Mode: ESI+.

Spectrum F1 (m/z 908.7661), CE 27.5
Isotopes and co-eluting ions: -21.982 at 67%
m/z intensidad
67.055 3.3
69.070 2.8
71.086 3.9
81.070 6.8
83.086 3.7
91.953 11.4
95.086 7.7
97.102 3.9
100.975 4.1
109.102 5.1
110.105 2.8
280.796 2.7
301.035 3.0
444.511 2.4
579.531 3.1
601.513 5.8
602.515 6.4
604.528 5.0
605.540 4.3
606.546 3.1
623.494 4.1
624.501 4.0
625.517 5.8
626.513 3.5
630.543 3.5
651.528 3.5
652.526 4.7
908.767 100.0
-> Ion formula C56H103NNaO6+; adduct and structure open. This ion alone may not settle the call. Elutes at 20.9 min.
Peak assignments: 67.055 C5H7+; 69.070 C5H9+; 71.086 C5H11+; 81.070 C6H9+; 83.086 C6H11+; 95.086 C7H11+; 97.102 C7H13+; 109.102 C8H13+; 579.531 C35H72NaO4+; 624.501 C38H67NNaO4+; 652.526 C40H71NNaO4+; 908.767 C56H103NNaO6+ precursor

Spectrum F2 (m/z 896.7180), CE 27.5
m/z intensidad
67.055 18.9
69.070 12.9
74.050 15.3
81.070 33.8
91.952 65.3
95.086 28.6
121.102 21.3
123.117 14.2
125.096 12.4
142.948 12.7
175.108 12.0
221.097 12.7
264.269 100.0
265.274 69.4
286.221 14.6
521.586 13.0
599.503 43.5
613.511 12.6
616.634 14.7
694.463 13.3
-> Small ions: 123.117 C9H15+, 121.102 C9H13+, 95.086 C7H11+, 81.070 C6H9+, 69.070 C5H9+, 67.055 C5H7+. The spectrum may be mixed. Elutes at 20.9 min.

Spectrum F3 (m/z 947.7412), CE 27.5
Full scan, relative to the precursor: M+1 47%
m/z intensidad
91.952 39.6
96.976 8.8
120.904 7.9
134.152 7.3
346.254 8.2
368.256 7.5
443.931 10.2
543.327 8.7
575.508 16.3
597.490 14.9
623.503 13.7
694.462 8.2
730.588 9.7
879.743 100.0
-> Ion formula probably C59H104KO6+. Elutes at 20.9 min.
Peak assignments: 575.508 C37H67O4+

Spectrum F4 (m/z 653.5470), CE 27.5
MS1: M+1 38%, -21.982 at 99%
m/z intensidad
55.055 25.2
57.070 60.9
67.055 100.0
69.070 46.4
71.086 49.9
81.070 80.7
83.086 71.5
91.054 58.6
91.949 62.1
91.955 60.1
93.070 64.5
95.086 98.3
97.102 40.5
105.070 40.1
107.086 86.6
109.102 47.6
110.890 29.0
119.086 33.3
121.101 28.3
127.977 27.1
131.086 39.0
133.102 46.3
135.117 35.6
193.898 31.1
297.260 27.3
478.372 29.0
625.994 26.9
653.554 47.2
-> Ion C43H73O4+, likely [M+H-H2O]+ of C43H74O5; structure open. Elutes at 21.0 min.
Peak assignments: 55.055 C4H7+; 57.070 C4H9+; 67.055 C5H7+; 69.070 C5H9+; 71.086 C5H11+; 81.070 C6H9+; 83.086 C6H11+; 91.054 C7H7+; 93.070 C7H9+; 95.086 C7H11+; 97.102 C7H13+; 105.070 C8H9+; 107.086 C8H11+; 109.102 C8H13+; 119.086 C9H11+; 121.101 C9H13+; 131.086 C10H11+; 133.102 C10H13+; 135.117 C10H15+; 297.260 C22H33+; 653.554 C43H73O4+ precursor

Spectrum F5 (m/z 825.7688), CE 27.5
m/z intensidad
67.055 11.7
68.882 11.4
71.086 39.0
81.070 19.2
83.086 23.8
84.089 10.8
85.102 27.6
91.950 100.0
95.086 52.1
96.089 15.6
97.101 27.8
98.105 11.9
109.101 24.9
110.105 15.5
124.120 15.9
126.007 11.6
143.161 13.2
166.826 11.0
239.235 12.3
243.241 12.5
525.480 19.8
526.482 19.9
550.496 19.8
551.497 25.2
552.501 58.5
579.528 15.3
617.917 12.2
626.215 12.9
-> Small ions: 109.101 C8H13+, 97.101 C7H13+, 95.086 C7H11+, 85.102 C6H13+, 83.086 C6H11+, 81.070 C6H9+, 71.086 C5H11+, 67.055 C5H7+. Elutes at 20.9 min.

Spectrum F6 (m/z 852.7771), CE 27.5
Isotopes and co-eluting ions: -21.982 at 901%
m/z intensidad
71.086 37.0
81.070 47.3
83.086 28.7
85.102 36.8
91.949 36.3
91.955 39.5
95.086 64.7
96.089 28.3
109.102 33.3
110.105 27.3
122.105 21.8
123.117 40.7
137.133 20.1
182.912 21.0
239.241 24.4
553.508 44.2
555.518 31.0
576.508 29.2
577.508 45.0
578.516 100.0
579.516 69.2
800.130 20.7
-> Small ions: 137.133 C10H17+, 123.117 C9H15+, 109.102 C8H13+, 95.086 C7H11+, 85.102 C6H13+, 83.086 C6H11+, 81.070 C6H9+, 71.086 C5H11+. Elutes at 20.9 min.

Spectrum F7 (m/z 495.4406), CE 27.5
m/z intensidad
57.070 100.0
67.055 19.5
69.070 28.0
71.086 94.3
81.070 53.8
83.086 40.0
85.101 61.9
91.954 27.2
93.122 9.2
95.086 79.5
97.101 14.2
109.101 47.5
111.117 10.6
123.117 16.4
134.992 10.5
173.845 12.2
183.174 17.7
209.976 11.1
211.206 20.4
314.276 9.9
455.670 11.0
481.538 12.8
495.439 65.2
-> Ion formula probably C31H59O4+. Elutes at 21.0 min.
Peak assignments: 57.070 C4H9+; 67.055 C5H7+; 69.070 C5H9+; 71.086 C5H11+; 81.070 C6H9+; 83.086 C6H11+; 85.101 C6H13+; 95.086 C7H11+; 97.101 C7H13+; 109.101 C8H13+; 111.117 C8H15+; 123.117 C9H15+; 183.174 C12H23O+; 211.206 C14H27O+; 495.439 C31H59O4+ precursor

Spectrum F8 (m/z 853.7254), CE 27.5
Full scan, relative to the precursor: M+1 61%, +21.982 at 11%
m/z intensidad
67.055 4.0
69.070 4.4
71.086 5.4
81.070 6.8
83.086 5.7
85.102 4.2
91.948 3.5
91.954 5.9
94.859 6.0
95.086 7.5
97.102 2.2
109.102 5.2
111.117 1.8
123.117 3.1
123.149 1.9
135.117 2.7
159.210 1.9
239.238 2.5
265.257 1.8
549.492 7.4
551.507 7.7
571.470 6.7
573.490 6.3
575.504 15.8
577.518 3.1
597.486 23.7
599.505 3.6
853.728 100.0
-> Ion C53H98NaO6+, likely [M+Na]+ of C53H98O6; structure open. Likely class: Glycerolipids. Elutes at 21.0 min.
Peak assignments: 67.055 C5H7+; 69.070 C5H9+; 71.086 C5H11+; 81.070 C6H9+; 83.086 C6H11+; 85.102 C6H13+; 95.086 C7H11+; 97.102 C7H13+; 109.102 C8H13+; 111.117 C8H15+; 123.117 C9H15+; 135.117 C10H15+; 239.238 C16H31O+; 597.486 C37H66NaO4+; 853.728 C53H98NaO6+ precursor

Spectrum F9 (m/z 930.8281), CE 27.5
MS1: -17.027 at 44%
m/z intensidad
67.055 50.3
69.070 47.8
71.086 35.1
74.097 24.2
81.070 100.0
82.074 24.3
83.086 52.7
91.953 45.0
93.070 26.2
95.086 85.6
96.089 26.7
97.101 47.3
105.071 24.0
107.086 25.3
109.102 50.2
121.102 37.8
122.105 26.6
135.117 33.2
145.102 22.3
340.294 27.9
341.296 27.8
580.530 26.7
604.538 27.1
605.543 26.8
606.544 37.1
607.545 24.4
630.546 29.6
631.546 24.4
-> Small ions: 145.102 C11H13+, 135.117 C10H15+, 121.102 C9H13+, 109.102 C8H13+, 107.086 C8H11+, 105.071 C8H9+, 97.101 C7H13+, 95.086 C7H11+, 93.070 C7H9+, 83.086 C6H11+, 81.070 C6H9+, 74.097 C4H12N+, 71.086 C5H11+, 69.070 C5H9+, 67.055 C5H7+. Elutes at 21.0 min.

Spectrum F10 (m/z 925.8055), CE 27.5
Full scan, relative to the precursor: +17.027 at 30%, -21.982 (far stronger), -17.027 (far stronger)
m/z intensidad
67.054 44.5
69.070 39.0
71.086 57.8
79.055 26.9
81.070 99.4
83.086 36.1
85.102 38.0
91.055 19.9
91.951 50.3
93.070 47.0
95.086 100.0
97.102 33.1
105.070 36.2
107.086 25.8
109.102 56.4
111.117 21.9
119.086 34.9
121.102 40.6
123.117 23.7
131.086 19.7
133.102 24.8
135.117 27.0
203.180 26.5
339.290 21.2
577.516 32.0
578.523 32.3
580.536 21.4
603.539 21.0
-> Ion formula C59H106NO6+; adduct and structure open. Likely class: Glycerolipids. The selected precursor is its M+1 isotope peak. Elutes at 21.0 min.

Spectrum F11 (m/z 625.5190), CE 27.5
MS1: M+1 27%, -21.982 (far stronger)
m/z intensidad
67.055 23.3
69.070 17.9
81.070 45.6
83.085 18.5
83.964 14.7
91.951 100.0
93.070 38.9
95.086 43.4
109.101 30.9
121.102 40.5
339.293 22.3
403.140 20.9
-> Ion formula C41H69O4+; adduct and structure open. Likely class: Glycerolipids. A better scan would help confirm this. Elutes at 20.9 min.
Peak assignments: 67.055 C5H7+; 69.070 C5H9+; 81.070 C6H9+; 83.085 C6H11+; 93.070 C7H9+; 95.086 C7H11+; 109.101 C8H13+; 121.102 C9H13+; 339.293 C21H39O3+

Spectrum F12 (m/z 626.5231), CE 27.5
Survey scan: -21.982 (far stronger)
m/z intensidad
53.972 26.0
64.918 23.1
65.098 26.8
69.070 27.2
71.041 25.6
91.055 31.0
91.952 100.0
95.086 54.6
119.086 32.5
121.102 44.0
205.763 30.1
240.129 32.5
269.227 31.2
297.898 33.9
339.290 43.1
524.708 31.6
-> Ion formula probably C41H69O4+. The selected precursor is its M+1 isotope peak. Elutes at 21.0 min.

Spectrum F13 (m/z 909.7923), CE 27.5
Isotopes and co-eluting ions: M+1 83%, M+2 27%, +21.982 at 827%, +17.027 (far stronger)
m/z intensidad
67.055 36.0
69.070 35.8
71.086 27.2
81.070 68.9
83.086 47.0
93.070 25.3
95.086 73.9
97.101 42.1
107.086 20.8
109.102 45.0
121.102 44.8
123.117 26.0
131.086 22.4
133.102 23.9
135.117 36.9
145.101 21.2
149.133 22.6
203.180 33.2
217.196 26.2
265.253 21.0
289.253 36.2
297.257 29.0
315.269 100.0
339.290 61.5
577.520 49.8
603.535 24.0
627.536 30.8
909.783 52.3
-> Small ions: 149.133 C11H17+, 135.117 C10H15+, 133.102 C10H13+, 131.086 C10H11+, 123.117 C9H15+, 121.102 C9H13+, 109.102 C8H13+, 107.086 C8H11+, 97.101 C7H13+, 95.086 C7H11+, 93.070 C7H9+, 83.086 C6H11+, 81.070 C6H9+, 71.086 C5H11+, 69.070 C5H9+, 67.055 C5H7+. Elutes at 20.9 min.

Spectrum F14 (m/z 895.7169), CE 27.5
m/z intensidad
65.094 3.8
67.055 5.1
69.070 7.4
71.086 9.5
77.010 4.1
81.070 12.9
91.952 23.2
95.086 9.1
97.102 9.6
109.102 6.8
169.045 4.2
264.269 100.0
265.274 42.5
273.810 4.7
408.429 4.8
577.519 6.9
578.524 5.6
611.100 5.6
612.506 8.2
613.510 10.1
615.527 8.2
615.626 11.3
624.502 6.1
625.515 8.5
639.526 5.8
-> Ion formula C55H100KO6+; adduct and structure open. This ion alone may not settle the call. Much of the strong signal is not assigned to this ion. The spectrum may be mixed. Elutes at 21.0 min.

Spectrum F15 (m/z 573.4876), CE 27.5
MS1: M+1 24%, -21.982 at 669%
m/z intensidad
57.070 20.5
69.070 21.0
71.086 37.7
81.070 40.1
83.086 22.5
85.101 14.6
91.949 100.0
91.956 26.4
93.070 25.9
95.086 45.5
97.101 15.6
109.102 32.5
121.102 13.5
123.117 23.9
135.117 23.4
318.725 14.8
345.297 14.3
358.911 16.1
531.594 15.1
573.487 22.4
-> Ion formula probably C35H66NaO4+. This ion alone may not settle the call. Elutes at 20.9 min.
Peak assignments: 57.070 C4H9+; 69.070 C5H9+; 71.086 C5H11+; 81.070 C6H9+; 83.086 C6H11+; 85.101 C6H13+; 93.070 C7H9+; 95.086 C7H11+; 97.101 C7H13+; 109.102 C8H13+; 121.102 C9H13+; 123.117 C9H15+; 135.117 C10H15+; 573.487 C35H66NaO4+ precursor

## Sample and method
Acquired on: Thermo Q Exactive Orbitrap
Run type: pooled QC
Sample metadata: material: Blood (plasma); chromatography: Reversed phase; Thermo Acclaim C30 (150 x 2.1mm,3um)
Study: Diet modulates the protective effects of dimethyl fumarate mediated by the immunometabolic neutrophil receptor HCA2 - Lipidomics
